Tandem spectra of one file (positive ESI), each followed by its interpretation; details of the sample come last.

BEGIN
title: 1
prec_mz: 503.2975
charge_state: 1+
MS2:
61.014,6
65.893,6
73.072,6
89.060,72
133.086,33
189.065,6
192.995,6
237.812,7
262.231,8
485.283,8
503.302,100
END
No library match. No formula scored well. Low-mass fragments fit 133.086 C6H13O3+, 89.060 C4H9O2+. It comes off at 3.2 min.

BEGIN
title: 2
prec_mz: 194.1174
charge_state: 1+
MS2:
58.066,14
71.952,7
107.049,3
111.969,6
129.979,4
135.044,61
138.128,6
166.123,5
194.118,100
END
Tentatively (4-carboxyphenyl)methyl-trimethylazanium, C[N+](C)(C)Cc1ccc(C(=O)O)cc1 or a related isomer (C11H16NO2, [M]+). (p = 0.52). It comes off at 3.1 min.
Chance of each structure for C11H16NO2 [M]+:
(4-carboxyphenyl)methyl-trimethylazanium, C[N+](C)(C)Cc1ccc(C(=O)O)cc1 46%
(3-carboxyphenyl)methyl-trimethylazanium, C[N+](C)(C)Cc1cccc(C(=O)O)c1 6%
none of these 48%
Assigned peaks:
58.066 = C3H8N+ (loss of C8H8O2)
107.049 = C7H7O+ (loss of C4H9NO)
135.044 = C8H7O2+ (loss of C3H9N)
138.128 = C9H16N+ (loss of C2O2)
166.123 = C10H16NO+ (loss of CO)
194.118 = precursor

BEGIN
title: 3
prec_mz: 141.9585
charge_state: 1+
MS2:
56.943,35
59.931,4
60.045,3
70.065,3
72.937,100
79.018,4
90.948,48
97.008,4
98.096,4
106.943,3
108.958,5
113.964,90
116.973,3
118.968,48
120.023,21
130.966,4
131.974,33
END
Reads as inorganic or metal-containing ion. (p = 0.80). It comes off at 3.1 min.

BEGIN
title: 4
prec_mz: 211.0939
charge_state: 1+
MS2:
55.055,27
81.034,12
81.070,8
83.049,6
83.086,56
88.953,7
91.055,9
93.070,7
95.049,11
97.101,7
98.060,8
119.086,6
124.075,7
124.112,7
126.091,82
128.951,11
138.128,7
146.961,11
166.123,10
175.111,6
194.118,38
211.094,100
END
Tentative composition C9H16NaO4+. It comes off at 3.2 min.

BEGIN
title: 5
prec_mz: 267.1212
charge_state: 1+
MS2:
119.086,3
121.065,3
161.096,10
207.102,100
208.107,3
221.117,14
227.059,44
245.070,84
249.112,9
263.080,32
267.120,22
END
Tentative composition C14H19O5+. This scan alone may not settle the call. Some main peaks are unassigned, so the spectrum may be mixed. It comes off at 3.2 min.

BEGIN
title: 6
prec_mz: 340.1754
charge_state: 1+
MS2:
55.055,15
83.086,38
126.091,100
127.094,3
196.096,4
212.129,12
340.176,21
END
Tentative composition C17H26NO6+. (p = 0.86). It comes off at 3.1 min.
Assigned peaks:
55.055 = C4H7+
83.086 = C6H11+
126.091 = C7H12NO+
212.129 = C11H18NO3+ (loss of C6H8O3)
340.176 = precursor

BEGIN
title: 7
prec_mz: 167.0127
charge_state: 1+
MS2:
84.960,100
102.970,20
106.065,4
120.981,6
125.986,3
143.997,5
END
Reads as inorganic or metal-containing ion. (p = 0.80). It comes off at 3.1 min.

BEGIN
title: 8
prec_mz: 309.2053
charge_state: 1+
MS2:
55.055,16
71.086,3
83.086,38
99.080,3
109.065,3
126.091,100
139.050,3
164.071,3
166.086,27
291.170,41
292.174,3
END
Ion formula C18H29O4+; adduct and structure open. This scan alone may not settle the call. Some main peaks are unassigned, so the spectrum may be mixed. It comes off at 3.1 min.

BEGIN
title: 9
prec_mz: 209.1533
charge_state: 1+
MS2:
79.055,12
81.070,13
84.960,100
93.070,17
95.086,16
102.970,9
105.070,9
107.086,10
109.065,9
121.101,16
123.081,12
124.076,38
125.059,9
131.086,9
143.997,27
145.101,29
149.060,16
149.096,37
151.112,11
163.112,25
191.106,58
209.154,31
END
Tentative composition C13H21O2+. It comes off at 3.0 min.

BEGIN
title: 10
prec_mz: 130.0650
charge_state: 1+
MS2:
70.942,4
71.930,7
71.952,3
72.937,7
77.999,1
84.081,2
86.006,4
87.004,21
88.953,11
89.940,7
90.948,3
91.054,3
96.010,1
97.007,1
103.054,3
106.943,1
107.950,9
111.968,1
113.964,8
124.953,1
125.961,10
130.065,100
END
Tentative composition C9H8N+. This ion alone may not settle the call. It comes off at 3.2 min.

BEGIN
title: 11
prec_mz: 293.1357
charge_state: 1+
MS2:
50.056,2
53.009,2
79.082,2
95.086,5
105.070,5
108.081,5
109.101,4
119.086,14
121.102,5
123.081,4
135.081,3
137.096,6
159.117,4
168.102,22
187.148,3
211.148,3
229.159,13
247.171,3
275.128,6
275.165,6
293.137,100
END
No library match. No formula scored well. Low-mass fragments fit 137.096 C9H13O+, 135.081 C9H11O+, 123.081 C8H11O+, 121.102 C9H13+, 119.086 C9H11+, 109.101 C8H13+, 108.081 C7H10N+, 105.070 C8H9+, 95.086 C7H11+. It comes off at 3.2 min.

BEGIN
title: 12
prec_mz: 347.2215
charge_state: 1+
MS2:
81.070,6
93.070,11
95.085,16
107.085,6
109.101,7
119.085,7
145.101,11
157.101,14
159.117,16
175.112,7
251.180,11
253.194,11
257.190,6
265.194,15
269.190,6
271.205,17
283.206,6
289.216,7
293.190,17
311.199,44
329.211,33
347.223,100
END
Ion C21H31O4+, likely [M+H]+ of C21H30O4; structure open. (p = 0.70). It comes off at 3.0 min.
Chance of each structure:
CC12CCCC=C1CCC1C2C(=O)CC2(C)C1CCC2(O)C(=O)CO as [M+H]+ 17%
CC12CCC(O)CC1=CCC1C2CCC2(C)C1CC1OC12C(=O)CO as [M+H]+ 12%
Tetrahydrocortisone, CC12CCC(O)CC1CCC1C2C(=O)CC2(C)C1CCC2(O)C(=O)CO as [M+H-H2O]+ 11%
CC12CCC3C4(CCC5CC(O)CCC53CO4)C1=CCC2C(=O)CO as [M+H]+ 4%
none of these 56%
Assigned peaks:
81.070 = C6H9+
93.070 = C7H9+
95.085 = C7H11+
107.085 = C8H11+
109.101 = C8H13+
119.085 = C9H11+
145.101 = C11H13+
157.101 = C12H13+ (loss of C9H18O4)
159.117 = C12H15+ (loss of C9H16O4)
175.112 = C12H15O+ (loss of C9H16O3)
251.180 = C19H23+ (loss of C2H8O4)
253.194 = C19H25+ (loss of C2H6O4)
257.190 = C18H25O+ (loss of C3H6O3)
265.194 = C20H25+ (loss of CH6O4)
269.190 = C19H25O+ (loss of C2H6O3)
271.205 = C19H27O+ (loss of C2H4O3)
283.206 = C20H27O+ (loss of CH2O2 + H2O)
289.216 = C19H29O2+ (loss of C2H2O2)
293.190 = C21H25O+ (loss of 3 H2O)
329.211 = C21H29O3+ (loss of H2O)
347.223 = precursor

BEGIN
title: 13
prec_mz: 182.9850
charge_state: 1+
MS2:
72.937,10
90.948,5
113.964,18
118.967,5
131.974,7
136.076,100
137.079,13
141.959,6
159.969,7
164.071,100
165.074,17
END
Reads as iron adduct ion (FeC5H7N2O2+). This scan alone may not settle the call. (p = 0.92). It comes off at 3.1 min.

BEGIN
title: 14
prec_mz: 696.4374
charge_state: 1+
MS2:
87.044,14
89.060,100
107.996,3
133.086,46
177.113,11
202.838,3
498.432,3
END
Likely HO-PEG15-OH, OCCOCCOCCOCCOCCOCCOCCOCCOCCOCCOCCOCCOCCOCCOCCO (C30H62O16, [M+NH4]+). Class: Organooxygen compounds. (p = 0.89). It comes off at 3.2 min.
Chance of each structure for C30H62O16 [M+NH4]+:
HO-PEG15-OH, OCCOCCOCCOCCOCCOCCOCCOCCOCCOCCOCCOCCOCCOCCOCCO 89%
none of these 11%
Assigned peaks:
87.044 = C4H7O2+
89.060 = C4H9O2+ (piece *CCOCCO)
133.086 = C6H13O3+ (piece *CCOCCOCCO)
177.113 = C8H17O4+ (piece *CCOCCOCCOCCO)

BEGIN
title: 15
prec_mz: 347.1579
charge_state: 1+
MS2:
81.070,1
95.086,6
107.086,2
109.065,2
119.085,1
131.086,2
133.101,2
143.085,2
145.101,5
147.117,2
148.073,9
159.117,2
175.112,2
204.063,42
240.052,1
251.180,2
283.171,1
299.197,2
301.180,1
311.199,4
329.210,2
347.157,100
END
Tentative composition C16H24N2NaO5+. This scan alone may not settle the call. (p = 0.72). It comes off at 3.1 min.
Assigned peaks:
95.086 = C7H11+
107.086 = C8H11+
131.086 = C10H11+
145.101 = C11H13+
147.117 = C11H15+
148.073 = C7H11NNaO+ (loss of C9H13NO4)
159.117 = C12H15+ (loss of C4H9N2NaO5)
204.063 = C9H11NNaO3+ (loss of C7H13NO2)
347.157 = precursor

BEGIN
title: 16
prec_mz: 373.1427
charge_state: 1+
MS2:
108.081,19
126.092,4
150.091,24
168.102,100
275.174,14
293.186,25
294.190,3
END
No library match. Ranked ion formulas (unconfirmed): C16H25N2O6S+ (85% of fragment height). The first would be C16H24N2O6S as [M+H]+. Assuming C16H25N2O6S+: peaks explained: 293.186 C16H25N2O3+, 275.174 C16H23N2O2+, 168.102 C9H14NO2+, 150.091 C9H12NO+, 108.081 C7H10N+. Losses from the precursor: SO3 to 293.186. It comes off at 3.2 min.

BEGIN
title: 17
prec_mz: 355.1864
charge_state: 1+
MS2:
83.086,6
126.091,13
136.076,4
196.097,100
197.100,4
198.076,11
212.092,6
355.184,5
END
Tentative composition C17H27N2O6+. This ion alone may not settle the call. (p = 0.70). It comes off at 3.1 min.
Assigned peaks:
83.086 = C6H11+
126.091 = C7H12NO+
196.097 = C10H14NO3+ (loss of C7H13NO3)
198.076 = C9H12NO4+ (loss of C8H15NO2)
212.092 = C10H14NO4+ (loss of C7H13NO2)
355.184 = precursor

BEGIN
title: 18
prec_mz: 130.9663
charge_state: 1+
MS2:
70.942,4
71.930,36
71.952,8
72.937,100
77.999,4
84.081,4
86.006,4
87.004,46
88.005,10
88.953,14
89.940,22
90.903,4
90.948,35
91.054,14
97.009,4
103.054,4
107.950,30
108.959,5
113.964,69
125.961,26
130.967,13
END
Reads as inorganic or metal-containing ion. (p = 0.80). It comes off at 3.2 min.

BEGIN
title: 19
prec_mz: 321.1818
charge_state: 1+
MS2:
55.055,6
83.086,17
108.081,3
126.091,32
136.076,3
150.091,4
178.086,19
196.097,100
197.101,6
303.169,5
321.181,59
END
Tentative composition C17H25N2O4+. (p = 0.81). It comes off at 3.1 min.
Assigned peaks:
55.055 = C4H7+
83.086 = C6H11+
126.091 = C7H12NO+ (loss of C10H13NO3)
150.091 = C9H12NO+ (loss of C8H13NO3)
178.086 = C10H12NO2+ (loss of C7H13NO2)
196.097 = C10H14NO3+ (loss of C7H11NO)
321.181 = precursor

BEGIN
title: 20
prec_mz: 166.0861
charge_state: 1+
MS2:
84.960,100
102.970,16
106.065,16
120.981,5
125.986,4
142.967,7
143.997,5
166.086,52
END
Ion formula C9H12NO2+; adduct and structure open. Some main peaks are unassigned, so the spectrum may be mixed. It comes off at 3.1 min.

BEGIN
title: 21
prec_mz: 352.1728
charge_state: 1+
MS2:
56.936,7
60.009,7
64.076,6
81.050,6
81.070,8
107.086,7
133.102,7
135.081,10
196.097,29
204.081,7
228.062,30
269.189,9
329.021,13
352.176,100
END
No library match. No formula scored well. Low-mass fragments fit 107.086 C8H11+, 81.070 C6H9+. It comes off at 3.3 min.

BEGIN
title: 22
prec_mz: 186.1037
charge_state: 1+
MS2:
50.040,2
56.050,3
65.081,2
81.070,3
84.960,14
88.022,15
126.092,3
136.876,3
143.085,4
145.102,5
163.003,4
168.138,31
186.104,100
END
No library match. No formula scored well. Low-mass fragments fit 145.102 C11H13+, 143.085 C11H11+, 81.070 C6H9+, 56.050 C3H6N+. It comes off at 3.1 min.

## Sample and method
Sample origin: Rattus norvegicus
Instrument: Q Exactive
Preparation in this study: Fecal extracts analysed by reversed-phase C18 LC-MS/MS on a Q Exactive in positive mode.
Sample: treatment: control diet; material: feces; setting: normal light-dark cycle
Study: ONR Primary - Rat - fecal
Tags: ONR, Stool, metabolomics, sleep, GNPS
